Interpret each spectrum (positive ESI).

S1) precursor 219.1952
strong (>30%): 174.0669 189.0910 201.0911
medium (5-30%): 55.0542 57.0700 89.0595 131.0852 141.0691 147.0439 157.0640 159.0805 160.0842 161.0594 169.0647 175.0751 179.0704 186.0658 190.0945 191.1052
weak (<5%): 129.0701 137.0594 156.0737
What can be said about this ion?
Tentative composition C12H27O3+. Much of the strong signal is not assigned to this ion. RT 9.5 min.

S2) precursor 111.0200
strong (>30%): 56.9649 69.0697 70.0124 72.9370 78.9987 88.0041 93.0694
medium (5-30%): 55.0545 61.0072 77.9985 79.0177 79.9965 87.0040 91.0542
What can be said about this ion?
No confident match or formula. RT 9.5 min.

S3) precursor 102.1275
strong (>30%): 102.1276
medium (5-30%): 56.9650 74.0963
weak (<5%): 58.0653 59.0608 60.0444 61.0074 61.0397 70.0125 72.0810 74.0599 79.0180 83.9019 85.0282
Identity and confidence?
[M+H]+ of C6H15N, probably Triethylamine, CCN(CC)CC. RT 9.5 min.

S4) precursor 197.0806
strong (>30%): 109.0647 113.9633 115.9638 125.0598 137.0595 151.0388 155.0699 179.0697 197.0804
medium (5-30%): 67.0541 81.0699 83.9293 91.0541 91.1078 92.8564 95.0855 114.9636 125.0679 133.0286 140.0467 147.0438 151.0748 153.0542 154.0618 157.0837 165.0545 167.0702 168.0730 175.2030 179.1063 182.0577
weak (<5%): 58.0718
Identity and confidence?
Likely formula C10H12O4 ([M+H]+, ion C10H13O4+). Estimated probability 0.74. RT 9.5 min.
Peak formulas, by exact mass: 67.0541 C5H7+ (loss of C5H6O4) | 81.0699 C6H9+ (loss of C4H4O4) | 91.0541 C7H7+ (loss of C3H6O4) | 95.0855 C7H11+ (loss of C3H2O4) | 109.0647 C7H9O+ (loss of C3H4O3) | 125.0598 C7H9O2+ (loss of C3H4O2) | 133.0286 C8H5O2+ (loss of C2H8O2) | 137.0595 C8H9O2+ (loss of C2H4O2) | 140.0467 C7H8O3+• | 147.0438 C9H7O2+ (loss of CH6O2) | 151.0388 C8H7O3+ (loss of C2H6O) | 151.0748 C9H11O2+ (loss of CH2O2) | 153.0542 C8H9O3+ (loss of C2H4O) | 155.0699 C8H11O3+ (loss of C2H2O) | 165.0545 C9H9O3+ (loss of CH4O) | 167.0702 C9H11O3+ (loss of CH2O) | 179.0697 C10H11O3+ (loss of H2O) | 182.0577 C9H10O4+• | 197.0804 precursor

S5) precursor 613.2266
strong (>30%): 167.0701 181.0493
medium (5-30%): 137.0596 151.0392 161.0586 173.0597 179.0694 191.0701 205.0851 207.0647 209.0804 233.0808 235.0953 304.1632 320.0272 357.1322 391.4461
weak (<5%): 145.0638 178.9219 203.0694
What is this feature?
Likely formula C32H36O12 ([M+H]+, ion C32H37O12+). Class: Furanoid lignans. Estimated probability 0.77. RT 9.6 min.
Peak formulas, by exact mass: 137.0596 C8H9O2+ | 145.0638 C10H9O+ | 151.0392 C8H7O3+ | 161.0586 C10H9O2+ | 167.0701 C9H11O3+ | 173.0597 C11H9O2+ | 179.0694 C10H11O3+ | 181.0493 C9H9O4+ | 191.0701 C11H11O3+ | 203.0694 C12H11O3+ | 205.0851 C12H13O3+ | 207.0647 C11H11O4+ | 209.0804 C11H13O4+ | 233.0808 C13H13O4+ | 235.0953 C13H15O4+ | 357.1322 C20H21O6+

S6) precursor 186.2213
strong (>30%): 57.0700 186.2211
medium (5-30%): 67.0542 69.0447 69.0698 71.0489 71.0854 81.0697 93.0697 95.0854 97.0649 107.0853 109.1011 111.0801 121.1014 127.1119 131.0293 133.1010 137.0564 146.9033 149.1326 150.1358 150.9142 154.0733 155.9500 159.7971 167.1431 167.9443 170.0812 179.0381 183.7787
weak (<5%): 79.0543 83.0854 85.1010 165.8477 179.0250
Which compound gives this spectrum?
Ion formula C12H28N+; adduct and structure open. RT 9.6 min.

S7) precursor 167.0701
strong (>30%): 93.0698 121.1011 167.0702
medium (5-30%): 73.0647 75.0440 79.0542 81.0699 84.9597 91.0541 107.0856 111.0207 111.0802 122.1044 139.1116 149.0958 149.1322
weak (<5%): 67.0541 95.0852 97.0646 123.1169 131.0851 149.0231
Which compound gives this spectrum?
Ion formula C9H11O3+; adduct and structure open. RT 9.6 min.

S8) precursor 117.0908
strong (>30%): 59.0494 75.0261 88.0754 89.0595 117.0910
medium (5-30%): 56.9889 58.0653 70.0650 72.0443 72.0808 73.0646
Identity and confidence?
The ion at 59.0494 would be the monomer if this is a proton-bound dimer. Mass differences fit C2H4 to 89.0595. Small ions: 89.0595 C4H9O2+, 88.0754 C4H10NO+, 73.0646 C4H9O+, 72.0808 C4H10N+, 72.0443 C3H6NO+, 70.0650 C4H8N+, 59.0494 C3H7O+, 58.0653 C3H8N+. RT 9.6 min.

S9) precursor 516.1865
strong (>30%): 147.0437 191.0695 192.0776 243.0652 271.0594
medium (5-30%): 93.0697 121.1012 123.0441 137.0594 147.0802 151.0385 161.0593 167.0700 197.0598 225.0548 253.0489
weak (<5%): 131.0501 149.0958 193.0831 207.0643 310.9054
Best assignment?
Candidate ion formulas, none certain: C26H30NO10+, score 0.76; C27H34NO5S2+, score 0.10. Under C26H30NO10+: peaks explained: 271.0594 C15H11O5+, 253.0489 C15H9O4+, 243.0652 C14H11O4+, 225.0548 C14H9O3+, 207.0643 C11H11O4+, 197.0598 C13H9O2+, 191.0695 C11H11O3+, 167.0700 C9H11O3+, 161.0593 C10H9O2+, 151.0385 C8H7O3+, 149.0958 C10H13O+, 147.0802 C10H11O+, 147.0437 C9H7O2+, 137.0594 C8H9O2+, 123.0441 C7H7O2+, 121.1012 C9H13+, 93.0697 C7H9+. RT 9.6 min.

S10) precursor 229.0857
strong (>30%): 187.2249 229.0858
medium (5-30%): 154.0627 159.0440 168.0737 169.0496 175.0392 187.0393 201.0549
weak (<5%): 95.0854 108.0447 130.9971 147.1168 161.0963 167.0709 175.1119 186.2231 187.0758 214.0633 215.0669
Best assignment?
Likely formula C14H12O3 ([M+H]+, ion C14H13O3+). RT 9.7 min.

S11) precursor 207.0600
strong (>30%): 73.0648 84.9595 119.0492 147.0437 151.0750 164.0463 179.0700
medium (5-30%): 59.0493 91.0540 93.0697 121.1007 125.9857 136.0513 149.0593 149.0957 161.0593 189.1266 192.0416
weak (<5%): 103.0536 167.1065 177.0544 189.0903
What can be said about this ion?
Probably not a sample metabolite as such: calcium adduct ion, CaC6H17NO2S+. Estimated probability 0.62. RT 9.7 min.

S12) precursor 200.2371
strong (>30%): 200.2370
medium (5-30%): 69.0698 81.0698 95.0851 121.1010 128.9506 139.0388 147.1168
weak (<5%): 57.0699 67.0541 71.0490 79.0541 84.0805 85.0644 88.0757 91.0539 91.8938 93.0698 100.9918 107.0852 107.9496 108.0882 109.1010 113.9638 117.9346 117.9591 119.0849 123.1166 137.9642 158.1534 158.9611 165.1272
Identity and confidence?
Ion formula C13H30N+; adduct and structure open. RT 9.7 min.

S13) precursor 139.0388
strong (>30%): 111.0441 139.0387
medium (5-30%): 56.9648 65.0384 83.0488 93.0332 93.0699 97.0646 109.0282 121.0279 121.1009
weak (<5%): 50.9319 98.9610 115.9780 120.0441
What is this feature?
Tentatively 3,4-Dihydroxybenzaldehyde, O=Cc1ccc(O)c(O)c1 or a related isomer (C7H6O3, [M+H]+). Estimated probability 0.59. RT 9.7 min.
Ranked candidates for C7H6O3 [M+H]+: 3,4-Dihydroxybenzaldehyde, O=Cc1ccc(O)c(O)c1, p=0.29 | 2,3-Dihydroxybenzaldehyde, O=Cc1cccc(O)c1O, p=0.06 | 2,5-Dihydroxybenzaldehyde, O=Cc1cc(O)ccc1O, p=0.04 | none of these, p=0.61
Peak formulas, by exact mass: 65.0384 C5H5+ (loss of C2H2O3) | 83.0488 C5H7O+ (loss of C2O2) | 93.0332 C6H5O+ (loss of CH2O2) | 109.0282 C6H5O2+ (loss of CH2O) | 111.0441 C6H7O2+ (loss of CO) | 121.0279 C7H5O2+ (loss of H2O) | 139.0387 precursor

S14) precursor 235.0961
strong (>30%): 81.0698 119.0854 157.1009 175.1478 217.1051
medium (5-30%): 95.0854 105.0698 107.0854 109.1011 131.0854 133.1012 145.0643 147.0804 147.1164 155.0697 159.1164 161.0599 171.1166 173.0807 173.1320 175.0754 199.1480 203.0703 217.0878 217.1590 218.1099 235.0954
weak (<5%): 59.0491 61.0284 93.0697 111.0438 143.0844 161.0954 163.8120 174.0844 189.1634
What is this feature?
Likely formula C13H14O4 ([M+H]+, ion C13H15O4+). Estimated probability 0.84. RT 9.7 min.
Peak formulas, by exact mass: 59.0491 C3H7O+ (loss of C10H8O3) | 61.0284 C2H5O2+ (loss of C11H10O2) | 81.0698 C6H9+ (loss of C7H6O4) | 93.0697 C7H9+ (loss of C6H6O4) | 95.0854 C7H11+ (loss of C6H4O4) | 105.0698 C8H9+ (loss of C5H6O4) | 107.0854 C8H11+ (loss of C5H4O4) | 111.0438 C6H7O2+ (loss of C7H8O2) | 119.0854 C9H11+ (loss of C4H4O4) | 131.0854 C10H11+ (loss of C3H4O4) | 133.1012 C10H13+ (loss of C3H2O4) | 143.0844 C11H11+ (loss of C2H4O4) | 145.0643 C10H9O+ (loss of C3H6O3) | 147.0804 C10H11O+ (loss of C3H4O3) | 147.1164 C11H15+ (loss of C2O4) | 155.0697 C8H11O3+ (loss of C5H4O) | 157.1009 C12H13+ (loss of CH2O4) | 161.0599 C10H9O2+ (loss of C3H6O2) | 161.0954 C11H13O+ (loss of C2H2O3) | 175.0754 C11H11O2+ (loss of C2H4O2) | 203.0703 C12H11O3+ (loss of CH4O) | 235.0954 precursor

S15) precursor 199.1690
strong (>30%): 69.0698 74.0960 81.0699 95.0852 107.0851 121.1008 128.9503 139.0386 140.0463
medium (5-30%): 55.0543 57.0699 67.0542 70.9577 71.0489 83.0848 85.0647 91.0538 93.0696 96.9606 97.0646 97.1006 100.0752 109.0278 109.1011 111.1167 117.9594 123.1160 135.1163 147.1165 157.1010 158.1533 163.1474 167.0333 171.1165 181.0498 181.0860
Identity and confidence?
Ion formula C12H23O2+; adduct and structure open. Estimated probability 0.97. RT 9.8 min.
Peak formulas, by exact mass: 55.0543 C4H7+ (loss of C8H16O2) | 57.0699 C4H9+ (loss of C8H14O2) | 67.0542 C5H7+ (loss of C7H16O2) | 69.0698 C5H9+ (loss of C7H14O2) | 71.0489 C4H7O+ (loss of C8H16O) | 81.0699 C6H9+ (loss of C6H14O2) | 83.0848 C6H11+ (loss of C6H12O2) | 85.0647 C5H9O+ (loss of C7H14O) | 91.0538 C7H7+ (loss of C5H16O2) | 93.0696 C7H9+ (loss of C5H14O2) | 95.0852 C7H11+ (loss of C5H12O2) | 97.0646 C6H9O+ (loss of C6H14O) | 97.1006 C7H13+ (loss of C5H10O2) | 107.0851 C8H11+ (loss of C4H12O2) | 109.1011 C8H13+ (loss of C4H10O2) | 111.1167 C8H15+ (loss of C4H8O2) | 121.1008 C9H13+ (loss of C3H10O2) | 123.1160 C9H15+ (loss of C3H8O2) | 135.1163 C10H15+ (loss of C2H8O2) | 147.1165 C11H15+ (loss of CH8O2) | 163.1474 C12H19+ (loss of 2 H2O)

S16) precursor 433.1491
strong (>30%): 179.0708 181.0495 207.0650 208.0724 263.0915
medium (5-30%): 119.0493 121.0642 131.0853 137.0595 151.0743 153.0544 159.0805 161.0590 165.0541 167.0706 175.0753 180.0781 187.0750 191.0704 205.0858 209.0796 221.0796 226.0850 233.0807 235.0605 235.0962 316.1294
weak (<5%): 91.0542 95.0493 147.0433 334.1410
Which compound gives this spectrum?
Likely formula C22H24O9 ([M+H]+, ion C22H25O9+). Estimated probability 0.87. RT 9.8 min.
Ranked candidates for C22H24O9 [M+H]+: COc1cc(C(=O)C(CO)Oc2c(OC)cc(C=CC=O)cc2OC)cc(OC)c1O (in silico), p=0.16 | COc1cc(C(C)=O)ccc1OC(CO)C(=O)c1cc(OC)c(OC(C)=O)c(OC)c1, p=0.06 | none of these, p=0.78
Peak formulas, by exact mass: 91.0542 C7H7+ | 95.0493 C6H7O+ | 119.0493 C8H7O+ | 121.0642 C8H9O+ | 131.0853 C10H11+ | 137.0595 C8H9O2+ | 147.0433 C9H7O2+ | 151.0743 C9H11O2+ | 153.0544 C8H9O3+ | 159.0805 C11H11O+ | 161.0590 C10H9O2+ | 165.0541 C9H9O3+ | 167.0706 C9H11O3+ | 175.0753 C11H11O2+ | 179.0708 C10H11O3+ | 180.0781 C10H12O3+• | 181.0495 C9H9O4+ | 187.0750 C12H11O2+ | 191.0704 C11H11O3+ | 205.0858 C12H13O3+ | 207.0650 C11H11O4+ | 208.0724 C11H12O4+• | 209.0796 C11H13O4+ | 221.0796 C12H13O4+ | 233.0807 C13H13O4+ | 235.0605 C12H11O5+ (loss of C10H14O4) | 235.0962 C13H15O4+ (loss of C9H10O5) | 263.0915 C14H15O5+ (loss of C8H10O4)

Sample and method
Organisms in the study include: Bacteria, Fungi
MS platform: Q Exactive Plus
Material: wood shavings extract
Method: reverse phase LC-MS/MS, Q Exactive Plus
Extract: 50% methanol soak
Project: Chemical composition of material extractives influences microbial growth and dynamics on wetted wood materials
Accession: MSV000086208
